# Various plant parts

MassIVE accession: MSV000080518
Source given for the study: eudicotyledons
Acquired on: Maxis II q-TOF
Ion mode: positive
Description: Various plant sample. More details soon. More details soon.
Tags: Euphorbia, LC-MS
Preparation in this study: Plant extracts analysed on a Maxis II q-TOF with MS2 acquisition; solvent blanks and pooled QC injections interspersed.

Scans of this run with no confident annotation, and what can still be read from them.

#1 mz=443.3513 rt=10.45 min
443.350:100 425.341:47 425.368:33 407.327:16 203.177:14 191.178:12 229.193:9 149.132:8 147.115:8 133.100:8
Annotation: The ion is C29H47O3+. This scan alone may not settle the call.

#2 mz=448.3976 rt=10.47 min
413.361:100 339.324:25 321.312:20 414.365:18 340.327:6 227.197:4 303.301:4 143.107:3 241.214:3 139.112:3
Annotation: Tentative composition C25H54NO5+. This ion alone may not settle the call. Estimated probability 0.58.
Peaks: 339.324 = C22H43O2+; 413.361 = C25H49O4+ (H2O + NH3 lost)

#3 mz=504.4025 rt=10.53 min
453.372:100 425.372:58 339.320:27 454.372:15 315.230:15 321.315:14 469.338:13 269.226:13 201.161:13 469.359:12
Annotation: Tentative composition C31H54NO4+.

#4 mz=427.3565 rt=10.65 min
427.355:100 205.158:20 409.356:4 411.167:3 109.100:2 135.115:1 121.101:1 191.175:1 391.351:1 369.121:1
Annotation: Tentative composition C29H47O2+. Estimated probability 0.89.
Candidates, with the chance of each: Messagenin, CC(=O)C1CCC2(CO)CCC3(C)C(CCC4C5(C)CCC(O)C(C)(C)C5CCC43C)C12 as [M+H-H2O]+: 30%; CC1(C)CCC2C(=O)CC3(C)C(=C2C1)CCC1C2(C)CCC(O)C(C)(C)C2CCC13C as [M+H]+: 6%; CC1CCC2(C)C(=O)C=C3C(CCC4C3(C)CCC3C(C)(C)C(O)CCC43C)C2C1C as [M+H]+: 6%; something else: 58%
Peaks: 205.158 = C14H21O+; 427.355 = C29H47O2+ (precursor)

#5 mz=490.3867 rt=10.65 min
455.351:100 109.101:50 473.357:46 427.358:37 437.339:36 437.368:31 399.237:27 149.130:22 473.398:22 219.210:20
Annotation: Tentative composition C30H52NO4+.

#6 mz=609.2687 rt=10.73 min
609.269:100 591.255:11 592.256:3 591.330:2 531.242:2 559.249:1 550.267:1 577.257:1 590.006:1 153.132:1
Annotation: Tentative composition C34H41O10+. This scan alone may not settle the call. Estimated probability 0.74.
Peaks: 559.249 = C30H39O10+ (C4H2 lost); 591.255 = C34H39O9+ (H2O lost); 609.269 = C34H41O10+ (precursor)

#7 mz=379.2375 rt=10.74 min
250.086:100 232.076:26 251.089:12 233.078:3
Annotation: Tentatively Octocrylene, CCCCC(CC)COC(=O)C(C#N)=C(c1ccccc1)c1ccccc1 (C24H27NO2, [M+NH4]+). Class: Benzene and substituted derivatives. Estimated probability 0.64.
Candidates for C24H27NO2 [M+NH4]+, with the chance of each: Octocrylene, CCCCC(CC)COC(=O)C(C#N)=C(c1ccccc1)c1ccccc1: 64%; something else: 36%
Peaks: 250.086 = C16H12NO2+

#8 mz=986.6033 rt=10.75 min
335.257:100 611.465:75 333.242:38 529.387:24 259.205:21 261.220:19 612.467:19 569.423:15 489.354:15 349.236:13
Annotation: No formula scored well. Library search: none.

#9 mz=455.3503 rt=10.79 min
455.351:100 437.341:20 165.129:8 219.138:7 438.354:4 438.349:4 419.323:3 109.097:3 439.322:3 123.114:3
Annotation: The ion is C30H47O3+.

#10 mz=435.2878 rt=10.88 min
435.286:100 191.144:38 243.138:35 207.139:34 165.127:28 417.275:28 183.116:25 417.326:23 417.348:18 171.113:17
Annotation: Tentative composition C29H39O3+.

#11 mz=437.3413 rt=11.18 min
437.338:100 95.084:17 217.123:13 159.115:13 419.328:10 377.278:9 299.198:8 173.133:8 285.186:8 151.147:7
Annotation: Tentative composition C30H45O2+.

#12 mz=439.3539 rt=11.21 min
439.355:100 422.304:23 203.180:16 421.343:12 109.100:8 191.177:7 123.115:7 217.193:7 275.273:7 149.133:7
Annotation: Tentative composition C30H47O2+.

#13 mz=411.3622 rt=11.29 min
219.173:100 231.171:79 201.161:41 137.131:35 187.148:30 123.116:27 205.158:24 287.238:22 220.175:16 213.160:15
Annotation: The ion is C29H47O+. This scan alone may not settle the call. Estimated probability 0.94.
Candidates for C29H46O [M+H]+, with the chance of each: CC1(C)CCC2CCC3(C)C(=CCC4C5(C)CCC(=O)C(C)(C)C5CCC43C)C2C1: 17%; CC1CCC2(C)CCC3(C)C(=CCC4C5(C)CCC(=O)C(C)C5CCC43C)C2C1C: 4%; something else: 79%
Peaks: 137.131 = C10H17+; 187.148 = C14H19+; 205.158 = C14H21O+; 219.173 = C15H23O+

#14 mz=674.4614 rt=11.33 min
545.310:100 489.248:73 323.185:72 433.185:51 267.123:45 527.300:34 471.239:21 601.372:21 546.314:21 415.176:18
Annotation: Tentatively CC(C)(C)c1cc(CCC(=O)OCC(CO)(CO)COC(=O)CCc2cc(C(C)(C)C)c(O)c(C(C)(C)C)c2)cc(C(C)(C)C)c1O or a related isomer (C39H60O8, [M+NH4]+). Class: Benzene and substituted derivatives. Estimated probability 0.52.
Candidates for C39H60O8 [M+NH4]+, with the chance of each: CC(C)(C)c1cc(CCC(=O)OCC(CO)(CO)COC(=O)CCc2cc(C(C)(C)C)c(O)c(C(C)(C)C)c2)cc(C(C)(C)C)c1O: 43%; something else: 57%
Peaks: 267.123 = C14H19O5+; 323.185 = C18H27O5+; 433.185 = C23H29O8+; 489.248 = C27H37O8+; 545.310 = C31H45O8+; 601.372 = C35H53O8+ (C4H11N lost)

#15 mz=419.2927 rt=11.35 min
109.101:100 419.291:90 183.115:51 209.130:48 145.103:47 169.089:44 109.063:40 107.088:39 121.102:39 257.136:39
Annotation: Fragments with one fitting formula: 109.101 C8H13+. No formula scored well. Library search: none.
